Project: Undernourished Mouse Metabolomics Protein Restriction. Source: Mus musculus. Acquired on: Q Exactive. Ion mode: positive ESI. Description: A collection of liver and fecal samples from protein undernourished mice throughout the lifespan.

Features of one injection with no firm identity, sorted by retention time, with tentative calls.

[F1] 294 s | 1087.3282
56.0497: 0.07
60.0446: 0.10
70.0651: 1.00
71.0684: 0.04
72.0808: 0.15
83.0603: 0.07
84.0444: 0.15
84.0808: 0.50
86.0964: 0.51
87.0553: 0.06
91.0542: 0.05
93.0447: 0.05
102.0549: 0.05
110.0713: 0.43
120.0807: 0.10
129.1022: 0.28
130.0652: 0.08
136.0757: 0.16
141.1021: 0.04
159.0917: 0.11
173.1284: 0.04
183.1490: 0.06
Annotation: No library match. No formula scored well. Fragments with one fitting formula: 86.0964 C5H12N+, 84.0808 C5H10N+, 70.0651 C4H8N+. Commonly read as 86.0964 (leucine or isoleucine immonium), 84.0808 (lysine or pipecolate immonium), 70.0651 (proline immonium), though other structures fit.

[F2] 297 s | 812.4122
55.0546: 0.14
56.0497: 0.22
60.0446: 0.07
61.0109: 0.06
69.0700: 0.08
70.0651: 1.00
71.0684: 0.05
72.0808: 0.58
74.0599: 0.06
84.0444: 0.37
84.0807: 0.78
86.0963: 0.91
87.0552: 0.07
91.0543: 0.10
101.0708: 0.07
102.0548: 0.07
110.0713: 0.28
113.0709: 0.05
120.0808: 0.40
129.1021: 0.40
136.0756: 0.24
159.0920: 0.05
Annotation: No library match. No formula scored well. Fragments with one fitting formula: 86.0963 C5H12N+, 84.0807 C5H10N+, 70.0651 C4H8N+. Commonly read as 86.0963 (leucine or isoleucine immonium), 84.0807 (lysine or pipecolate immonium), 70.0651 (proline immonium), though other structures fit.

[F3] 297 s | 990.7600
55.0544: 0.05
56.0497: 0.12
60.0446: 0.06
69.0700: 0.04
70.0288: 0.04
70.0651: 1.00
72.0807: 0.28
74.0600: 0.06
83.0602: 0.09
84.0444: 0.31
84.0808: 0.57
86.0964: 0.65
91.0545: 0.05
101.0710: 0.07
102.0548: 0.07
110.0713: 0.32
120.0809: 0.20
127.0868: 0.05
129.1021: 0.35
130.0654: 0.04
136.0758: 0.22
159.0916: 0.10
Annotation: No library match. No formula scored well. Fragments with one fitting formula: 86.0964 C5H12N+, 84.0808 C5H10N+, 70.0651 C4H8N+. Commonly read as 86.0964 (leucine or isoleucine immonium), 84.0808 (lysine or pipecolate immonium), 70.0651 (proline immonium), though other structures fit.

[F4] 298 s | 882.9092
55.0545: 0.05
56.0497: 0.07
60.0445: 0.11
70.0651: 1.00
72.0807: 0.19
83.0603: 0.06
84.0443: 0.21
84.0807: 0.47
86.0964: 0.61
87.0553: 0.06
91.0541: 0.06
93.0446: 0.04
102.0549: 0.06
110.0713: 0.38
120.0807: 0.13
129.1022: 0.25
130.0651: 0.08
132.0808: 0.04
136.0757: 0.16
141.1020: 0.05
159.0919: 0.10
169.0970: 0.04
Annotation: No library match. No formula scored well. Fragments with one fitting formula: 86.0964 C5H12N+, 84.0807 C5H10N+, 70.0651 C4H8N+. Commonly read as 86.0964 (leucine or isoleucine immonium), 84.0807 (lysine or pipecolate immonium), 70.0651 (proline immonium), though other structures fit.

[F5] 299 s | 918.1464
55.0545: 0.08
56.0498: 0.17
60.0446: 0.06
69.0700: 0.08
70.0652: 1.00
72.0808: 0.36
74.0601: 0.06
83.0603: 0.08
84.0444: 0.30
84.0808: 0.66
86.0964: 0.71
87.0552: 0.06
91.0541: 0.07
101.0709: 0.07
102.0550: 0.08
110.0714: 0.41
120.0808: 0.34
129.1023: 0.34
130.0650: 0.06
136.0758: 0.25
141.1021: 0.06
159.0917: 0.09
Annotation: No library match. No formula scored well. Fragments with one fitting formula: 86.0964 C5H12N+, 84.0808 C5H10N+, 70.0652 C4H8N+. Commonly read as 86.0964 (leucine or isoleucine immonium), 84.0808 (lysine or pipecolate immonium), 70.0652 (proline immonium), though other structures fit.

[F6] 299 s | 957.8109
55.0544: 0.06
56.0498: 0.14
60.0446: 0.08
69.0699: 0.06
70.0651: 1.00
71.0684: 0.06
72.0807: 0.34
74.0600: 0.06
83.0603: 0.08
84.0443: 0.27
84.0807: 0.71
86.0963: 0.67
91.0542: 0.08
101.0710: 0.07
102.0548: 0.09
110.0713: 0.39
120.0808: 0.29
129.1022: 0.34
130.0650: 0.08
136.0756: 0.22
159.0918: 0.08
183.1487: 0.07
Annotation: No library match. No formula scored well. Fragments with one fitting formula: 86.0963 C5H12N+, 84.0807 C5H10N+, 70.0651 C4H8N+. Commonly read as 86.0963 (leucine or isoleucine immonium), 84.0807 (lysine or pipecolate immonium), 70.0651 (proline immonium), though other structures fit.

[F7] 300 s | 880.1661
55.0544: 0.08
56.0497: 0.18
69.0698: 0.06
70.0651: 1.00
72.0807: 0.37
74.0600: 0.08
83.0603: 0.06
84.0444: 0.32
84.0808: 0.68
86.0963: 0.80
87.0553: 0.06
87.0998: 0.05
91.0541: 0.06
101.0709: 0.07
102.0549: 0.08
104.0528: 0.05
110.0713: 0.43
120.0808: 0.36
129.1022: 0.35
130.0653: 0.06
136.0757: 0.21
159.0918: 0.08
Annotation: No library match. No formula scored well. Fragments with one fitting formula: 86.0963 C5H12N+, 84.0808 C5H10N+, 70.0651 C4H8N+. Commonly read as 86.0963 (leucine or isoleucine immonium), 84.0808 (lysine or pipecolate immonium), 70.0651 (proline immonium), though other structures fit.

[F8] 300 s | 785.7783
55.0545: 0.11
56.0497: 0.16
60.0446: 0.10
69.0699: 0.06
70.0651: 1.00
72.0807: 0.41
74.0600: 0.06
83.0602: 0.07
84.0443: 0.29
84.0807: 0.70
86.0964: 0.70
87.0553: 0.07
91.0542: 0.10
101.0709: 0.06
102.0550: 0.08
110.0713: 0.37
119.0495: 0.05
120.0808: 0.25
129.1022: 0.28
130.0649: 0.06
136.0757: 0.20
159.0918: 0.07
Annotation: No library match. No formula scored well. Fragments with one fitting formula: 86.0964 C5H12N+, 84.0807 C5H10N+, 70.0651 C4H8N+. Commonly read as 86.0964 (leucine or isoleucine immonium), 84.0807 (lysine or pipecolate immonium), 70.0651 (proline immonium), though other structures fit.
